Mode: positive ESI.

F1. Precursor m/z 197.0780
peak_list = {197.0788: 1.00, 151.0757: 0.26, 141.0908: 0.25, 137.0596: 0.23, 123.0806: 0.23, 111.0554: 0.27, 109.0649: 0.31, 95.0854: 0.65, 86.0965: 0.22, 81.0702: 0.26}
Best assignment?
Low-mass fragments fit 95.0854 C7H11+, 81.0702 C6H9+. No confident formula. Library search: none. Retention time: 69 s.

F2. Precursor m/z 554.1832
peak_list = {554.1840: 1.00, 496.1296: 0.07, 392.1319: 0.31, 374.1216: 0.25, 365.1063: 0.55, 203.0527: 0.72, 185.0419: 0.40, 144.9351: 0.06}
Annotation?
Ion formula probably C23H33NNaO13+. A better scan would help confirm this. Retention time: 82 s.
Peak assignments: 554.1840: C23H33NNaO13+ (precursor); 392.1319: C17H23NNaO8+ (loss of C6H10O5); 374.1216: C17H21NNaO7+ (loss of C6H12O6); 203.0527: C6H12NaO6+; 185.0419: C6H10NaO5+

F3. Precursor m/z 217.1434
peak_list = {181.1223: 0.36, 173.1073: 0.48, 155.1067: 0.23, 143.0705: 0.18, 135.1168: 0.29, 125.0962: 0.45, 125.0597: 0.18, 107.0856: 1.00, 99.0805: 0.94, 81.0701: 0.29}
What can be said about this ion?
Ion C11H21O4+, likely [M+H]+ of C11H20O4; structure open. Retention time: 83 s.
Candidates for C11H20O4 [M+H]+, with the chance of each: CCC(O)CC1CCC(C(C)C(=O)O)O1, p=15%; CC(O)C(C)C1CCC(C(C)C(=O)O)O1 (in silico), p=11%; 4-hydroxy-6-[(2R)-2-hydroxybutyl]-3,5-dimethyloxan-2-one, CCC(O)CC1OC(=O)C(C)C(O)C1C, p=4%; 4-hydroxy-7-[(2R)-2-hydroxybutyl]-3-methyloxepan-2-one, CCC(O)CC1CCC(O)C(C)C(=O)O1, p=3%; none of these, p=67%
Peak assignments: 181.1223: C11H17O2+ (loss of 2 H2O); 155.1067: C9H15O2+ (loss of C2H6O2); 143.0705: C7H11O3+ (loss of C4H10O); 135.1168: C10H15+ (loss of CH6O4); 125.0962: C8H13O+ (loss of C3H8O3); 107.0856: C8H11+ (loss of C3H10O4); 99.0805: C6H11O+ (loss of C5H10O3); 81.0701: C6H9+ (loss of C5H12O4)

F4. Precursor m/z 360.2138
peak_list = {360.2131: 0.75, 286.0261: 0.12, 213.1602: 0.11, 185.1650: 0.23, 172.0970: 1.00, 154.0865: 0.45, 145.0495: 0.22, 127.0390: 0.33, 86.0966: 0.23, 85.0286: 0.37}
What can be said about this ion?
Ion formula probably C16H30N3O6+. A better scan would help confirm this. Retention time: 49 s.
Peak assignments: 360.2131: C16H30N3O6+ (precursor); 213.1602: C11H21N2O2+ (loss of C5H9NO4); 185.1650: C10H21N2O+ (loss of C6H9NO5); 172.0970: C8H14NO3+ (loss of C8H16N2O3); 154.0865: C8H12NO2+; 145.0495: C6H9O4+; 127.0390: C6H7O3+; 86.0966: C5H12N+; 85.0286: C4H5O2+

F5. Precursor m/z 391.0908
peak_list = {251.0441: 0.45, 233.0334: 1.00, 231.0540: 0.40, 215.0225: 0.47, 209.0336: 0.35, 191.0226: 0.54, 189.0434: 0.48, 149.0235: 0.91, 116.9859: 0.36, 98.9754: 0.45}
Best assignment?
Probably not a sample metabolite as such: calcium adduct ion, CaC14H23O10+. Retention time: 81 s.

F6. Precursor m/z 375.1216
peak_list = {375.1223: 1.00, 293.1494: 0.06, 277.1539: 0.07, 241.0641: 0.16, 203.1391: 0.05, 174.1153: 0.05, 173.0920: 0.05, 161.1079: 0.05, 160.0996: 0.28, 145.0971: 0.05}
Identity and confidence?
Tentative formulas, best first: C15H23N2O7S+, score 0.58. Top candidate: [M+H]+ of C15H22N2O7S. If C15H23N2O7S+: main product ions: 293.1494 C15H21N2O4+, 277.1539 C15H21N2O3+, 241.0641 C10H13N2O3S+, 203.1391 C9H19N2O3+, 173.0920 C7H13N2O3+, 161.1079 C10H13N2+, 145.0971 C6H13N2O2+. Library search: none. Retention time: 84 s.

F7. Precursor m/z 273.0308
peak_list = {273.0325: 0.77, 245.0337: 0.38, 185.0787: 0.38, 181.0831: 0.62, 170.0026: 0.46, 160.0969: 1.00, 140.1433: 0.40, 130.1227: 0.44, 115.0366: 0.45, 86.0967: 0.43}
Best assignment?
No confident formula. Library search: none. Retention time: 48 s.

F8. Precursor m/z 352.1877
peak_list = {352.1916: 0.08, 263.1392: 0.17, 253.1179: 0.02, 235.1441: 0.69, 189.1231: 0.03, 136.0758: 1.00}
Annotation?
[M+H]+ of C17H25N3O5; a weak lead is Tyr-Ala-Val, CC(NC(=O)C(N)Cc1ccc(O)cc1)C(=O)NC(C(=O)O)C(C)C or something close to it. Retention time: 42 s.
Candidates for C17H25N3O5 [M+H]+, with the chance of each: Tyr-Val-Ala, CC(NC(=O)C(NC(=O)C(N)Cc1ccc(O)cc1)C(C)C)C(=O)O, p=7%; Tyr-Ala-Val, CC(NC(=O)C(N)Cc1ccc(O)cc1)C(=O)NC(C(=O)O)C(C)C, p=6%; none of these, p=87%
Peak assignments: 263.1392: C14H19N2O3+ (loss of C3H7NO2); 235.1441: C13H19N2O2+ (loss of C4H7NO3); 136.0758: C8H10NO+

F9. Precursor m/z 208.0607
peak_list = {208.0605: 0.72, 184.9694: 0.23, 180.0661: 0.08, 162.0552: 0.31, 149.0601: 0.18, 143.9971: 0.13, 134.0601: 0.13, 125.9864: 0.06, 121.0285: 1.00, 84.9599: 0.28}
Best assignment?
Ion C10H10NO4+, likely [M+H]+ of C10H9NO4; structure open. Retention time: 60 s.
Candidates, with the chance of each: O=C(O)C1COC(c2ccccc2O)=N1 as [M+H]+, p=14%; Madurastatin B2, O=C(NC(CO)C(=O)O)c1ccccc1O as [M+H-H2O]+, p=5%; O=C1C=CC=CC1=C1NC(C(=O)O)CO1 as [M+H]+ (in silico), p=4%; none of these, p=77%
Peak assignments: 208.0605: C10H10NO4+ (precursor); 180.0661: C9H10NO3+ (loss of CO); 162.0552: C9H8NO2+ (loss of CH2O2); 149.0601: C9H9O2+ (loss of CHNO2); 134.0601: C8H8NO+ (loss of C2H2O3); 121.0285: C7H5O2+ (loss of C3H5NO2)

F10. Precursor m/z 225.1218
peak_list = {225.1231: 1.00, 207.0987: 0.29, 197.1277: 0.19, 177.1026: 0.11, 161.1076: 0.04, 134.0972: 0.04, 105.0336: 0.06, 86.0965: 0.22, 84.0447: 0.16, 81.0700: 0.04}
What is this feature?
Losses from the precursor: CO to 197.1277. Low-mass fragments fit 161.1076 C10H13N2+, 86.0965 C5H12N+, 84.0447 C4H6NO+, 81.0700 C6H9+. Often a marker: 86.0965 (leucine or isoleucine immonium), 84.0447 (glutamate or glutamine fragment); isomers are possible. No confident formula. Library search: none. Retention time: 89 s.

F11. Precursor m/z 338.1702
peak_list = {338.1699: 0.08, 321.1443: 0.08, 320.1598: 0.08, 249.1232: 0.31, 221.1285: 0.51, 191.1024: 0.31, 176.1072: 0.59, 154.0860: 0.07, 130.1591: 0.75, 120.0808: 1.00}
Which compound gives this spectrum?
[M+H]+ of C16H23N3O5; a weak lead is Phe-Thr-Ala, CC(NC(=O)C(NC(=O)C(N)Cc1ccccc1)C(C)O)C(=O)O or something close to it. Retention time: 86 s.
Candidates for C16H23N3O5 [M+H]+, with the chance of each: Phe-Thr-Ala, CC(NC(=O)C(NC(=O)C(N)Cc1ccccc1)C(C)O)C(=O)O, p=60%; none of these, p=40%
Peak assignments: 338.1699: C16H24N3O5+ (precursor); 321.1443: C16H21N2O5+ (loss of NH3); 320.1598: C16H22N3O4+ (loss of H2O); 249.1232: C13H17N2O3+ (loss of C3H7NO2); 221.1285: C12H17N2O2+ (loss of C4H7NO3); 191.1024: C7H15N2O4+ (loss of C9H9NO); 176.1072: C11H14NO+ (loss of C5H10N2O4); 154.0860: C8H12NO2+ (loss of C8H12N2O3); 130.1591: C8H20N+; 120.0808: C8H10N+

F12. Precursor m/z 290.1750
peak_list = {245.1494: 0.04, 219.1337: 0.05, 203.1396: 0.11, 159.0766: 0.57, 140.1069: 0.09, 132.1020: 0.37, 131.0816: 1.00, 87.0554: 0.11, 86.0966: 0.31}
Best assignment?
Low-mass fragments fit 132.1020 C6H14NO2+, 87.0554 C3H7N2O+, 86.0966 C5H12N+. Often a marker: 86.0966 (leucine or isoleucine immonium); isomers are possible. No confident formula. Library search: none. Retention time: 55 s.

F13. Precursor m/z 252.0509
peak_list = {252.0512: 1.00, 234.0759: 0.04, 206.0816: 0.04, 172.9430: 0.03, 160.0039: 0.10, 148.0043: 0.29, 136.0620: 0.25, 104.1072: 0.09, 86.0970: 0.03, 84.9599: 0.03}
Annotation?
Likely TES, O=S(=O)(O)CCNC(CO)(CO)CO (C6H15NO6S, [M+Na]+). Retention time: 45 s.
Candidates for C6H15NO6S [M+Na]+, with the chance of each: TES, O=S(=O)(O)CCNC(CO)(CO)CO, p=81%; none of these, p=19%
Peak assignments: 252.0512: C6H15NNaO6S+ (precursor); 160.0039: C3H7NNaO3S+ (loss of C3H8O3); 148.0043: C2H7NNaO3S+ (loss of C4H8O3); 104.1072: C5H14NO+ (loss of CHNaO5S); 86.0970: C5H12N+ (loss of CH3NaO6S)

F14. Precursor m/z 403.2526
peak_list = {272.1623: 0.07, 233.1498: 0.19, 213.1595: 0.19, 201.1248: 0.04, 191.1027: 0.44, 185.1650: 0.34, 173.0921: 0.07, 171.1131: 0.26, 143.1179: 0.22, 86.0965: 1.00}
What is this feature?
Low-mass fragments fit 173.0921 C7H13N2O3+, 171.1131 C8H15N2O2+, 86.0965 C5H12N+. Often a marker: 86.0965 (leucine or isoleucine immonium); isomers are possible. No confident formula. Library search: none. Retention time: 81 s.

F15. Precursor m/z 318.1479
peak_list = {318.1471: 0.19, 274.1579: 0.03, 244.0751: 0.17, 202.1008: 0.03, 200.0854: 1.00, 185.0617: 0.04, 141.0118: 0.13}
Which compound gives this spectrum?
Tentative formulas, best first: C13H24N3O4S+, score 0.62. Top candidate: [M+H]+ of C13H23N3O4S. If C13H24N3O4S+: peaks explained: 244.0751 C9H14N3O3S+, 200.0854 C8H14N3OS+, 141.0118 C5H5N2OS+. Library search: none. Retention time: 93 s.

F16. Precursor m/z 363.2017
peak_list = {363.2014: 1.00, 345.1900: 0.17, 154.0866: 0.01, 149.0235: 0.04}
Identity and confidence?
Ion formula probably C16H28N4NaO4+. A better scan would help confirm this. Retention time: 34 s.
Peak assignments: 363.2014: C16H28N4NaO4+ (precursor); 345.1900: C16H26N4NaO3+ (loss of H2O); 149.0235: C8H5O3+

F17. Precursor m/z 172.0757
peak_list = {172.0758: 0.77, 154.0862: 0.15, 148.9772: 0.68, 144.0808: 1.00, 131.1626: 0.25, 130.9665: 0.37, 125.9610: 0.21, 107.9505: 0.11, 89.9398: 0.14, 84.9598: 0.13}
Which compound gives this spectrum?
Ion formula C11H10NO+; adduct and structure open. Some main peaks are unassigned, so the spectrum may be mixed. Retention time: 88 s.

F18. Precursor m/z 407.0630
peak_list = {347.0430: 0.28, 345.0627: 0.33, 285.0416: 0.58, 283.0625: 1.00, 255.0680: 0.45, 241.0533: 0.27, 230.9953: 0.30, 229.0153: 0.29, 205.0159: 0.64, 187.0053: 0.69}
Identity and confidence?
Probably not a sample metabolite as such: iron adduct ion, FeC14H23O10+. Retention time: 84 s.

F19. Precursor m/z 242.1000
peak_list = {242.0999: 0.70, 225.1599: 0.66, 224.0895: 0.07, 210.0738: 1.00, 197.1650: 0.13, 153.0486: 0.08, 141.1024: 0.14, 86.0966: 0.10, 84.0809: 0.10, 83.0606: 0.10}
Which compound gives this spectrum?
Ion formula probably C9H17NNaO5+. Retention time: 38 s.
Peak assignments: 242.0999: C9H17NNaO5+ (precursor); 224.0895: C9H15NNaO4+ (loss of H2O); 210.0738: C8H13NNaO4+ (loss of CH4O); 86.0966: C5H12N+ (loss of C4H5NaO5); 84.0809: C5H10N+ (loss of C4H7NaO5)

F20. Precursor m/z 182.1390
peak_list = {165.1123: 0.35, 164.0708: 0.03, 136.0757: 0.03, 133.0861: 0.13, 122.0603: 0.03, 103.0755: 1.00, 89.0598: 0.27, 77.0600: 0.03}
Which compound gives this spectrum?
Likely Triethylene glycol monomethyl ether, COCCOCCOCCO (C7H16O4, [M+NH4]+). Class: Organooxygen compounds. Retention time: 44 s.
Candidates for C7H16O4 [M+NH4]+, with the chance of each: Triethylene glycol monomethyl ether, COCCOCCOCCO, p=80%; none of these, p=20%
Peak assignments: 165.1123: C7H17O4+ (loss of NH3); 133.0861: C6H13O3+ (loss of CH7NO); 103.0755: C5H11O2+ (piece *CCOCCOC); 89.0598: C4H9O2+ (loss of C3H11NO2)

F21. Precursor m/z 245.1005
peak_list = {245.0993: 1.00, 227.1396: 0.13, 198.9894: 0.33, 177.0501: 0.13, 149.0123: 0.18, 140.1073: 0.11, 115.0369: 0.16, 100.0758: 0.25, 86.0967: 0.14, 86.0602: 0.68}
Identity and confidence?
Low-mass fragments fit 140.1073 C8H14NO+, 100.0758 C5H10NO+, 86.0967 C5H12N+, 86.0602 C4H8NO+. Often a marker: 86.0967 (leucine or isoleucine immonium); isomers are possible. No confident formula. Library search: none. Retention time: 48 s.

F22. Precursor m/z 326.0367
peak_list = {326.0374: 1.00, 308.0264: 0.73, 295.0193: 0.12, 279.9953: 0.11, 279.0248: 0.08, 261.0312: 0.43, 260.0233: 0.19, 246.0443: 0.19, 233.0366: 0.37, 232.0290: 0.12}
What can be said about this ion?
Likely Urothion, CSc1c(C(O)CO)sc2nc3nc(N)[nH]c(=O)c3nc12 (C11H11N5O3S2, [M+H]+). Class: Pteridines and derivatives. Retention time: 90 s.
Candidates for C11H11N5O3S2 [M+H]+, with the chance of each: Urothion, CSc1c(C(O)CO)sc2nc3nc(N)[nH]c(=O)c3nc12, p=77%; none of these, p=23%
Peak assignments: 326.0374: C11H12N5O3S2+ (precursor); 308.0264: C11H10N5O2S2+ (loss of H2O); 295.0193: C10H9N5O2S2+•; 279.9953: C9H6N5O2S2+ (loss of C2H6O); 279.0248: C10H9N5OS2+•; 261.0312: C10H7N5O2S+•; 260.0233: C10H6N5O2S+ (loss of CH6OS); 246.0443: C10H8N5OS+ (loss of CH4O2S); 233.0366: C9H7N5OS+•; 232.0290: C9H6N5OS+ (loss of C2H6O2S)

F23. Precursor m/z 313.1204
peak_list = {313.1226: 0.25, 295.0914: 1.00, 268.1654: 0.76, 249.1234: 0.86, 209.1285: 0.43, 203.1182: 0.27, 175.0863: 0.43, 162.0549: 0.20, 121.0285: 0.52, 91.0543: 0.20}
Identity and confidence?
Low-mass fragments fit 91.0543 C7H7+. Often a marker: 91.0543 (benzyl or tropylium); isomers are possible. No confident formula. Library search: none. Retention time: 80 s.

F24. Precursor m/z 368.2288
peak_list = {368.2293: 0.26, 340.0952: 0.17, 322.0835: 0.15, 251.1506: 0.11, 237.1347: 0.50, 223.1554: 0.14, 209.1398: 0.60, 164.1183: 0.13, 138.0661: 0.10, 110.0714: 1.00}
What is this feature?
Ion C17H30N5O4+, likely [M+H]+ of C17H29N5O4; structure open. Retention time: 68 s.
Candidates for C17H29N5O4 [M+H]+, with the chance of each: CCC(C)C(NC(=O)C(NC(=O)C(N)Cc1cnc[nH]1)C(C)C)C(=O)O, p=17%; CC(C)CC(NC(=O)C(NC(=O)C(N)Cc1cnc[nH]1)C(C)C)C(=O)O, p=6%; none of these, p=77%
Peak assignments: 368.2293: C17H30N5O4+ (precursor); 251.1506: C12H19N4O2+ (loss of C5H11NO2); 237.1347: C11H17N4O2+ (loss of C6H13NO2); 223.1554: C11H19N4O+ (loss of C6H11NO3); 209.1398: C10H17N4O+ (loss of C7H13NO3); 164.1183: C9H14N3+; 138.0661: C6H8N3O+; 110.0714: C5H8N3+

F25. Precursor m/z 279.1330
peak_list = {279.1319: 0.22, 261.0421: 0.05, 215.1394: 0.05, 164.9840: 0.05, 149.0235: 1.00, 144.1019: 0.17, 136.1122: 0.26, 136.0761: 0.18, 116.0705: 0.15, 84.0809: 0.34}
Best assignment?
Ion C14H19N2O4+, likely [M+H]+ of C14H18N2O4; structure open. A better scan would help confirm this. Retention time: 47 s.
Candidates for C14H18N2O4 [M+H]+, with the chance of each: tyrosyl-proline, NC(Cc1ccc(O)cc1)C(=O)N1CCCC1C(=O)O, p=19%; none of these, p=81%
Peak assignments: 279.1319: C14H19N2O4+ (precursor); 149.0235: C8H5O3+ (loss of C6H14N2O); 144.1019: C7H14NO2+ (loss of C7H5NO2); 136.1122: C9H14N+ (loss of C5H5NO4); 136.0761: C8H10NO+ (loss of C6H9NO3); 116.0705: C5H10NO2+ (loss of C9H9NO2); 84.0809: C5H10N+ (loss of C9H9NO4)

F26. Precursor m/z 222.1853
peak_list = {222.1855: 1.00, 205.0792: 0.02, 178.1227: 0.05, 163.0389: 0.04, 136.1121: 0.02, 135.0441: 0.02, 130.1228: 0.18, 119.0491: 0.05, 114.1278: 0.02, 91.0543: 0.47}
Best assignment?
Ion C14H24NO+, likely [M]+ of C14H24NO; structure open. Class: Benzene and substituted derivatives. Retention time: 81 s.
Candidates for C14H24NO [M]+, with the chance of each: C[N+](C)(CCCCCO)Cc1ccccc1 (in silico), p=19%; none of these, p=81%
Peak assignments: 222.1855: C14H24NO+ (precursor); 178.1227: C11H16NO+ (loss of C3H8); 136.1121: C9H14N+ (loss of C5H10O); 130.1228: C7H16NO+ (loss of C7H8); 119.0491: C8H7O+ (loss of C6H17N); 114.1278: C7H16N+ (loss of C7H8O); 91.0543: C7H7+ (loss of C7H17NO)

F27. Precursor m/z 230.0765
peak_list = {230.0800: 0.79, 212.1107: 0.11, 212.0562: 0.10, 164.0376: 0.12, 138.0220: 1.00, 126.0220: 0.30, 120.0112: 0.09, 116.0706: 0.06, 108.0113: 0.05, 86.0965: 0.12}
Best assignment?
Low-mass fragments fit 116.0706 C5H10NO2+. No confident formula. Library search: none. Retention time: 84 s.

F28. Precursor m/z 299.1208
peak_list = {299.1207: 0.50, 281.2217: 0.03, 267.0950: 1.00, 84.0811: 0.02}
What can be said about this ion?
Losses from the precursor: CH4O to 267.0950. Tentative formulas, best first: C17H19N2OS+, score 0.86; C11H20N2NaO6+, score 0.09. Top candidate: [M+H]+ of C17H18N2OS. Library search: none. Retention time: 40 s.

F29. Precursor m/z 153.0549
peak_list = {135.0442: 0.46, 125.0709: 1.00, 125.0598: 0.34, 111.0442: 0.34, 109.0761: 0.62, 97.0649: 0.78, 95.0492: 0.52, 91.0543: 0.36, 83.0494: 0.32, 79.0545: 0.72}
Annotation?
Ion C8H9O3+, likely [M+H]+ of C8H8O3; structure open. Retention time: 43 s.
Candidates for C8H8O3 [M+H]+, with the chance of each: Tetrahydrophthalic anhydride, O=C1OC(=O)C2CC=CCC12, p=10%; Ortho-Vanillin, COc1cccc(C=O)c1O, p=9%; 2-oxo-3,3a,6,6a-tetrahydrocyclopenta[b]furan-5-carbaldehyde, O=CC1=CC2CC(=O)OC2C1, p=4%; none of these, p=77%
Peak assignments: 135.0442: C8H7O2+ (loss of H2O); 125.0598: C7H9O2+ (loss of CO); 111.0442: C6H7O2+ (loss of C2H2O); 97.0649: C6H9O+ (loss of C2O2); 95.0492: C6H7O+ (loss of C2H2O2); 91.0543: C7H7+ (loss of CH2O3); 83.0494: C5H7O+ (loss of C3H2O2); 79.0545: C6H7+ (loss of C2H2O3)

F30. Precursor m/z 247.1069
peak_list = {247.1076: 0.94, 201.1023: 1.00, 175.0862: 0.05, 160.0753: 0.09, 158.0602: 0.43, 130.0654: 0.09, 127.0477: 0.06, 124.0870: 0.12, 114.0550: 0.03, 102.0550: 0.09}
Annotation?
Ion C13H15N2O3+, likely [M+H]+ of C13H14N2O3; structure open. Class: Carboxylic acids and derivatives. Retention time: 62 s.
Peak assignments: 247.1076: C13H15N2O3+ (precursor); 201.1023: C12H13N2O+ (loss of CH2O2); 175.0862: C10H11N2O+ (loss of C3H4O2); 160.0753: C10H10NO+ (loss of C3H5NO2); 158.0602: C10H8NO+ (loss of C3H7NO2); 130.0654: C9H8N+ (loss of C4H7NO3); 102.0550: C4H8NO2+ (loss of C9H7NO)

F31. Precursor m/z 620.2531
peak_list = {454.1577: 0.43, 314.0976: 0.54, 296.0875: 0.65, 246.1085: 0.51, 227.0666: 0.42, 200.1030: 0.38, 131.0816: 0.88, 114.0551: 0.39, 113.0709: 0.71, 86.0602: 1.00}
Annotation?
Low-mass fragments fit 131.0816 C5H11N2O2+, 114.0551 C5H8NO2+, 113.0709 C5H9N2O+, 86.0602 C4H8NO+. Tentative formulas, best first: C23H38N7O13+, score 0.10. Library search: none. Retention time: 32 s.

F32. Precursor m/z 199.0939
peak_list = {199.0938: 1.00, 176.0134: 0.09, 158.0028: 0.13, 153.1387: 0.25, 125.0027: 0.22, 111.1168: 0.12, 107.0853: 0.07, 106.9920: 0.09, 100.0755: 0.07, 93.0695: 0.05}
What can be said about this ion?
No confident formula. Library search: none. Retention time: 56 s.

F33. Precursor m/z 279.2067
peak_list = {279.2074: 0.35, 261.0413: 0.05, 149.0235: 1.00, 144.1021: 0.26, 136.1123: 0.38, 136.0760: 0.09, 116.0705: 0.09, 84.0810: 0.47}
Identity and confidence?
Low-mass fragments fit 144.1021 C7H14NO2+, 136.1123 C9H14N+, 136.0760 C8H10NO+, 116.0705 C5H10NO2+, 84.0810 C5H10N+. Often a marker: 84.0810 (lysine or pipecolate immonium); isomers are possible. No confident formula. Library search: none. Retention time: 50 s.

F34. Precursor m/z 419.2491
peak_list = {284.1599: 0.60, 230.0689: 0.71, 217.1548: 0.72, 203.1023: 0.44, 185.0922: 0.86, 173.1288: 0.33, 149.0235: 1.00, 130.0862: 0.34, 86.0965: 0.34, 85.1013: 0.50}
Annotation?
Low-mass fragments fit 86.0965 C5H12N+, 85.1013 C6H13+. Often a marker: 86.0965 (leucine or isoleucine immonium); isomers are possible. No confident formula. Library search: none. Retention time: 85 s.

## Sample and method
Sample origin: Amycolatopsis
MS platform: Q-Exactive
Preparation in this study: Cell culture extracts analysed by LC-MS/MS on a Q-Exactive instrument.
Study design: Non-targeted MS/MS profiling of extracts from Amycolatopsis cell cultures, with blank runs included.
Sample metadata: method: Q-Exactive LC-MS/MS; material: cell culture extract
Dataset: Amycolatopsis Extracts
